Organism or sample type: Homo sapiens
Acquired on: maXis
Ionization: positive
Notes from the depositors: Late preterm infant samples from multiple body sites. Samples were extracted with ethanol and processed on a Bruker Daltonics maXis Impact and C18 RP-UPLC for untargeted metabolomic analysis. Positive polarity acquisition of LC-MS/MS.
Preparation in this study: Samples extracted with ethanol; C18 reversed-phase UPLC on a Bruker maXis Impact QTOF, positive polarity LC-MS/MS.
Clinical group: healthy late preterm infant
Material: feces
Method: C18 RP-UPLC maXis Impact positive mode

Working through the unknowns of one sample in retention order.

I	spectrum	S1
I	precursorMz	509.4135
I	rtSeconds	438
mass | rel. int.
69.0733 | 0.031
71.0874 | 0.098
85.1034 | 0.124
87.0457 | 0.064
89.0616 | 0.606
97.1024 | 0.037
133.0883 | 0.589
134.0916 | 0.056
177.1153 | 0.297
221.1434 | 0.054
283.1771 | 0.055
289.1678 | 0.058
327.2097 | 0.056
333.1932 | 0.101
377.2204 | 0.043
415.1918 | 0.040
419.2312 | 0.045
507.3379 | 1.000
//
Fragments with one fitting formula: 89.0616 C4H9O2+, 87.0457 C4H7O2+, 71.0874 C5H11+. Often a marker: 89.0616 (polyethylene glycol unit); isomers are possible.

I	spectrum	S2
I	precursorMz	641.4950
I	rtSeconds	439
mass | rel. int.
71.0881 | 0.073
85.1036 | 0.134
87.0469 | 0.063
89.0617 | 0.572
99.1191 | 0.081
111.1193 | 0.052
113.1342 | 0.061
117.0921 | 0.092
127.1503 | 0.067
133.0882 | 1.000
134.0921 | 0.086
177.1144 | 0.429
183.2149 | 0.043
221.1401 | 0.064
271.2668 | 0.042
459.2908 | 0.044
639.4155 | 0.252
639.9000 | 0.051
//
Fragments with one fitting formula: 113.1342 C8H17+, 89.0617 C4H9O2+. Often a marker: 89.0617 (polyethylene glycol unit); isomers are possible.

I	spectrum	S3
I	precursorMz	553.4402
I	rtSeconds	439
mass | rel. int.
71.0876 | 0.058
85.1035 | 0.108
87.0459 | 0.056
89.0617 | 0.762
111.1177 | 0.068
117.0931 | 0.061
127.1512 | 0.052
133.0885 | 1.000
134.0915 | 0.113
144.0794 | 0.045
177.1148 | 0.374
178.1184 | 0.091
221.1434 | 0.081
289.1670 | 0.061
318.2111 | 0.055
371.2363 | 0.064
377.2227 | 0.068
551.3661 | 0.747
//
The ion is C29H61O9+. A better scan would help confirm this. Some main peaks are unassigned, so the spectrum may be mixed.

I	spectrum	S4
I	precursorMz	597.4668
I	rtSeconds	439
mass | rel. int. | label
71.0886 | 0.053 | 
85.1036 | 0.162 | 
87.0456 | 0.042 | C4H7O2+
89.0622 | 0.588 | 
97.1034 | 0.039 | 
99.1163 | 0.041 | C7H15+
107.0708 | 0.041 | C4H11O3+
113.1342 | 0.046 | C8H17+
117.0937 | 0.072 | 
127.1504 | 0.042 | 
131.0731 | 0.040 | 
133.0878 | 1.000 | C6H13O3+
134.0922 | 0.066 | 
177.1142 | 0.373 | C8H17O4+
178.1190 | 0.041 | 
221.1428 | 0.051 | 
239.1526 | 0.041 | 
595.3927 | 0.286 | 
//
C31H65O10+; most likely C31H64O10 as [M+H]+. No structure assigned. A better scan would help confirm this.
Possible structures for C31H64O10 [M+H]+ (probability): CCCCCCCCCCCCCOCCOCCOCCOCCOCCOCCOCCOCCOCCO 0.19 | CC(C)CCCCCCCCCCOCCOCCOCCOCCOCCOCCOCCOCCOCCO 0.03 | none of these 0.78

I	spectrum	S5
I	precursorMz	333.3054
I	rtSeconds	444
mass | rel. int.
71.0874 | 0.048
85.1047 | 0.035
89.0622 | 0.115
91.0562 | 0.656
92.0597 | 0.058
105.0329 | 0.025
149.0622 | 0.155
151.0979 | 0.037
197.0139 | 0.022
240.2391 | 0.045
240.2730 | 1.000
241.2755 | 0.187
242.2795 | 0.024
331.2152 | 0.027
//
Tentative composition C19H41O4+. A better scan would help confirm this.

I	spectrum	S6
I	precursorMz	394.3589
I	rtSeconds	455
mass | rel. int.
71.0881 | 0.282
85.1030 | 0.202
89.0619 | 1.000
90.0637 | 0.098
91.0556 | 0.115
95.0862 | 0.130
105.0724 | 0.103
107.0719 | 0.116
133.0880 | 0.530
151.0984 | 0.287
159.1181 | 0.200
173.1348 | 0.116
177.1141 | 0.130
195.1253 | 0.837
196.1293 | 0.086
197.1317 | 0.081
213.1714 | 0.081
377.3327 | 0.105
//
C21H48NO5+; most likely C21H44O5 as [M+NH4]+. No structure assigned.

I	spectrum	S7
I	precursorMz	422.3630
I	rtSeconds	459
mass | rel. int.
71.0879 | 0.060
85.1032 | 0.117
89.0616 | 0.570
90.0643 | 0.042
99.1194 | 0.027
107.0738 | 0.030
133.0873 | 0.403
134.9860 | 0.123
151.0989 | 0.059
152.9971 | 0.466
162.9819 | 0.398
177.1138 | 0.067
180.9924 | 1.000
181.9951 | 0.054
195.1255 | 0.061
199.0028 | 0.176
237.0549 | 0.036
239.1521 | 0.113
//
Fragments with one fitting formula: 89.0616 C4H9O2+, 85.1032 C6H13+. Often a marker: 89.0616 (polyethylene glycol unit); isomers are possible.

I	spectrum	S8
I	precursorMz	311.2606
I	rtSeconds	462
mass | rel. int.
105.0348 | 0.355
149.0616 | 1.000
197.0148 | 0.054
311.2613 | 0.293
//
Tentative composition C19H35O3+. Another ion of the same compound would help confirm this. Some main peaks are unassigned, so the spectrum may be mixed.

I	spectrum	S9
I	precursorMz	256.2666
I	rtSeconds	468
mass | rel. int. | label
74.0624 | 0.036 | 
88.0772 | 0.082 | C4H10NO+
100.0778 | 0.023 | 
102.0933 | 0.106 | C5H12NO+
116.1093 | 0.027 | 
130.1212 | 0.019 | C7H16NO+
144.1394 | 0.020 | C8H18NO+
158.1550 | 0.022 | C9H20NO+ loss of C7H14
161.0701 | 0.017 | 
172.1762 | 0.027 | 
256.2672 | 1.000 | 
//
The ion is C16H34NO+. A better scan would help confirm this.
Possible structures for C16H33NO [M+H]+ (probability): N-(12-methyltridecyl)acetamide, CC(=O)NCCCCCCCCCCCC(C)C 0.09 | Palmitamide, CCCCCCCCCCCCCCCC(N)=O 0.05 | N-methylpentadecanamide, CCCCCCCCCCCCCCC(=O)NC 0.05 | none of these 0.81

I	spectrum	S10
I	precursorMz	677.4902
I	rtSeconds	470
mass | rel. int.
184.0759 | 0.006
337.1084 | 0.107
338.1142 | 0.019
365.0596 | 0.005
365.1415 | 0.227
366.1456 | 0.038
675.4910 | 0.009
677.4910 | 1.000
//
Tentative composition C34H70NaO11+. Another ion of the same compound would help confirm this.

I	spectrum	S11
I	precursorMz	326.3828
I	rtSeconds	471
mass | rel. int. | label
184.2084 | 0.022 | C12H26N+
186.2240 | 0.210 | C12H28N+
187.2257 | 0.031 | 
326.3827 | 1.000 | 
//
Tentatively Didecyl-dimethylammonium, CCCCCCCCCC[N+](C)(C)CCCCCCCCCC or a related isomer (C22H48N, [M]+). A better scan would help confirm this.
Possible structures for C22H48N [M]+ (probability): Didecyl-dimethylammonium, CCCCCCCCCC[N+](C)(C)CCCCCCCCCC 0.65 | none of these 0.35

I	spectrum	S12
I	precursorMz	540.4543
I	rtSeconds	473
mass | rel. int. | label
85.1021 | 0.102 | C6H13+
89.0618 | 0.660 | 
117.0923 | 0.166 | C6H13O2+
133.0880 | 1.000 | 
134.0901 | 0.109 | 
177.1142 | 0.549 | 
197.2286 | 0.165 | C14H29+
221.1411 | 0.099 | 
264.2677 | 0.089 | C18H34N+
313.2018 | 0.083 | 
327.2049 | 0.402 | C14H31O8+
340.3243 | 0.111 | 
389.2566 | 0.133 | 
505.3389 | 0.094 | 
523.4253 | 0.164 | C28H59O8+ loss of NH3
524.4288 | 0.104 | 
537.3408 | 0.077 | 
537.3870 | 0.114 | 
//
Tentative composition C28H62NO8+. A better scan would help confirm this.

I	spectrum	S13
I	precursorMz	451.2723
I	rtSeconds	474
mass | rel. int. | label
89.0618 | 0.190 | C4H9O2+
121.1029 | 0.044 | C9H13+
133.0894 | 0.180 | 
147.1169 | 0.051 | C11H15+
177.1134 | 0.056 | C8H17O4+
205.1570 | 0.089 | 
239.1536 | 0.112 | 
395.2069 | 0.111 | C19H32NaO7+ loss of C4H8
435.3299 | 0.044 | 
449.2879 | 0.041 | 
451.2720 | 1.000 | C23H40NaO7+ (precursor)
//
Tentative composition C23H40NaO7+. Another ion of the same compound would help confirm this.

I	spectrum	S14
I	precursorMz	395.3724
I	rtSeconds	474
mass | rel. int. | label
81.0722 | 0.249 | 
95.0875 | 0.280 | C7H11+
105.0715 | 0.231 | C8H9+
107.0872 | 0.218 | C8H11+
109.1029 | 0.176 | C8H13+
117.0713 | 0.123 | C9H9+
121.1020 | 0.142 | C9H13+
131.0869 | 0.300 | C10H11+
133.1028 | 0.412 | C10H13+
145.1029 | 1.000 | C11H13+
147.1184 | 0.549 | C11H15+
157.1027 | 0.246 | C12H13+
159.1187 | 0.951 | C12H15+
161.1346 | 0.150 | C12H17+
173.1345 | 0.271 | C13H17+
199.1504 | 0.206 | C15H19+
213.1660 | 0.156 | C16H21+
395.3721 | 0.735 | C29H47+ (precursor)
//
Tentative composition C29H47+. A better scan would help confirm this.

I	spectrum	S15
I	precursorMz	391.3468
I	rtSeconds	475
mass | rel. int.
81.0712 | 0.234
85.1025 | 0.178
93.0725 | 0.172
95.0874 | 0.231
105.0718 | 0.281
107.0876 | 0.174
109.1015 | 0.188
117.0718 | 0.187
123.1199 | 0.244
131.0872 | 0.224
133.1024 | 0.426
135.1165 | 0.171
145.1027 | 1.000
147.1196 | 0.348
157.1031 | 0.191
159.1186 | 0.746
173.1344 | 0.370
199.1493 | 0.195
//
Fragments with one fitting formula: 107.0876 C8H11+, 95.0874 C7H11+, 85.1025 C6H13+, 81.0712 C6H9+.

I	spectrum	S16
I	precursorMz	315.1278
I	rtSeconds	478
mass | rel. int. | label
105.0351 | 0.434 | C7H5O+
106.0377 | 0.026 | 
149.0613 | 1.000 | C9H9O2+
150.0650 | 0.108 | 
//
[M+H]+ of C18H18O5; probably Diethylene glycol dibenzoate, O=C(OCCOCCOC(=O)c1ccccc1)c1ccccc1 or a near isomer.
Possible structures for C18H18O5 [M+H]+ (probability): Diethylene glycol dibenzoate, O=C(OCCOCCOC(=O)c1ccccc1)c1ccccc1 0.45 | none of these 0.55

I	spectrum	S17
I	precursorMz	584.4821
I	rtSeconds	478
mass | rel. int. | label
73.0311 | 0.104 | 
85.1039 | 0.130 | 
89.0616 | 0.596 | C4H9O2+
133.0883 | 1.000 | 
177.1148 | 0.361 | 
178.1174 | 0.110 | 
197.2272 | 0.120 | C14H29+
209.1202 | 0.111 | 
283.1749 | 0.090 | C12H27O7+
337.1151 | 0.096 | 
338.1074 | 0.089 | 
371.2322 | 0.468 | C16H35O9+
411.3705 | 0.184 | 
558.0195 | 0.185 | 
567.4515 | 0.193 | C30H63O9+ loss of NH3
581.3691 | 0.107 | 
//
Tentative composition C30H66NO9+. A better scan would help confirm this.

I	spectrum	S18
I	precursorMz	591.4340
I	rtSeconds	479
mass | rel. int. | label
411.3674 | 1.000 | C29H47O+
412.3704 | 0.322 | 
413.3748 | 0.042 | 
429.3784 | 0.037 | 
589.4366 | 0.198 | 
//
Tentative composition C35H59O7+. A better scan would help confirm this.
Possible structures for C35H58O7 [M+H]+ (probability): CCC(CCC(C)C1CCC2C3C(=O)C=C4CC(OC5OC(CO)C(O)C(O)C5O)CCC4(C)C3CCC12C)C(C)C 0.18 | none of these 0.82

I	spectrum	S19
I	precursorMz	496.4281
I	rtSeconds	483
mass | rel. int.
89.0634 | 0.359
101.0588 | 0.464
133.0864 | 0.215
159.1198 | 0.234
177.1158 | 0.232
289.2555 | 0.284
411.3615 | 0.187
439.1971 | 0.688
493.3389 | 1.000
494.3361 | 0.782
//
Tentative composition C26H58NO7+. A better scan would help confirm this.

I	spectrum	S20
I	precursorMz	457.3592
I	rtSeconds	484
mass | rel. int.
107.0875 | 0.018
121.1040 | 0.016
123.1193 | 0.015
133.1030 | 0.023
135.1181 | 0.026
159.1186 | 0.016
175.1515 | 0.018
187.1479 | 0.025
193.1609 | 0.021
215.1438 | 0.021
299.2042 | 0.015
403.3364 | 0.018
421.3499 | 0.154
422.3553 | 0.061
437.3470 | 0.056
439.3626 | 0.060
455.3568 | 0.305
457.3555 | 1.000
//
Fragments with one fitting formula: 135.1181 C10H15+, 107.0875 C8H11+.

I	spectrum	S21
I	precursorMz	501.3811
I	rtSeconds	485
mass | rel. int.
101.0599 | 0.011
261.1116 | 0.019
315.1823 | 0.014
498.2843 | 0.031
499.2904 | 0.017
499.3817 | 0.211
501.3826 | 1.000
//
Tentative composition C26H54NaO7+. Another ion of the same compound would help confirm this.

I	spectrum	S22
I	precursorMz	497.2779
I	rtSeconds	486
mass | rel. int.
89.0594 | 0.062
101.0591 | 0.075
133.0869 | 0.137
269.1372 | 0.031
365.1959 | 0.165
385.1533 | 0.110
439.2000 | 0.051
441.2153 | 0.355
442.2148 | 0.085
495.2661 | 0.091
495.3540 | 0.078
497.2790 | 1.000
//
The ion is C28H43NaO4P+. Another ion of the same compound would help confirm this.

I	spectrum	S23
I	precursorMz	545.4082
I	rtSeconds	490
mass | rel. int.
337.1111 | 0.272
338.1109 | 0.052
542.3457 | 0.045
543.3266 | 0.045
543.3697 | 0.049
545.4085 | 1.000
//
Tentative composition C28H58NaO8+. Another ion of the same compound would help confirm this.

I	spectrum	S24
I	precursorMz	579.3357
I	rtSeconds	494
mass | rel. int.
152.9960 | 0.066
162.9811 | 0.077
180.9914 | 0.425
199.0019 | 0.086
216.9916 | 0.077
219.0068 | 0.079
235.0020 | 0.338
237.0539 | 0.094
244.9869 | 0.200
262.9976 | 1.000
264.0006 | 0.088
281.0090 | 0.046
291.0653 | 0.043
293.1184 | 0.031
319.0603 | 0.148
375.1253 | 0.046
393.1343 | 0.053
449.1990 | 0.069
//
Tentative composition C28H52O10P+. A better scan would help confirm this.

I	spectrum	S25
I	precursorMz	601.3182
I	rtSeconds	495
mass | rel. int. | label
177.0301 | 0.032 | 
179.0695 | 0.135 | 
259.0364 | 0.154 | 
315.0999 | 0.392 | 
316.1036 | 0.046 | 
427.1897 | 0.016 | 
443.1852 | 0.037 | 
445.2006 | 0.016 | 
471.1805 | 0.084 | C20H33NaO9P+
472.1837 | 0.024 | 
499.2497 | 0.102 | 
500.2523 | 0.027 | 
501.2632 | 0.045 | 
527.2439 | 0.155 | C24H41NaO9P+ loss of C4H10O
528.2475 | 0.047 | 
545.2545 | 0.170 | C24H43NaO10P+ loss of C4H8
546.2585 | 0.038 | 
601.3183 | 1.000 | C28H51NaO10P+ (precursor)
//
C28H51NaO10P+; most likely C28H51O10P as [M+Na]+. No structure assigned. A better scan would help confirm this.
